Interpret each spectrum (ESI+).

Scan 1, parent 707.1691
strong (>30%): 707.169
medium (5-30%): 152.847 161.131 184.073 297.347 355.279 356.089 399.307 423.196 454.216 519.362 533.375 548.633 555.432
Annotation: Low-mass fragments fit 161.131 C12H17+. It comes off at 11.3 min.

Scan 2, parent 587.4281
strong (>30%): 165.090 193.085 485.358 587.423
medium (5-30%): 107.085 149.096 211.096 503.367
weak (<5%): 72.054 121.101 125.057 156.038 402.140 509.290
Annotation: Likely formula C34H60O6 ([M+Na]+, ion C34H60NaO6+). It comes off at 13.4 min.
Peak formulas, by exact mass: 107.085: C8H11+; 121.101: C9H13+; 149.096: C10H13O+; 165.090: C10H13O2+; 193.085: C11H13O3+; 211.096: C11H15O4+; 485.358: C29H50NaO4+; 503.367: C29H52NaO5+ (loss of C5H8O); 587.423: C34H60NaO6+ (precursor)

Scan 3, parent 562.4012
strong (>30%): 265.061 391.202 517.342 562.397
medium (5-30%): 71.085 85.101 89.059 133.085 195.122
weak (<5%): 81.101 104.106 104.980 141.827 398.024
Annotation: Neutral losses: C2H7N to 517.342. Low-mass fragments fit 133.085 C6H13O3+, 89.059 C4H9O2+, 85.101 C6H13+, 71.085 C5H11+. It comes off at 12.0 min.

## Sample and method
Source given for the study: environmental samples
Instrument: LTQ Orbitrap Elite
Sample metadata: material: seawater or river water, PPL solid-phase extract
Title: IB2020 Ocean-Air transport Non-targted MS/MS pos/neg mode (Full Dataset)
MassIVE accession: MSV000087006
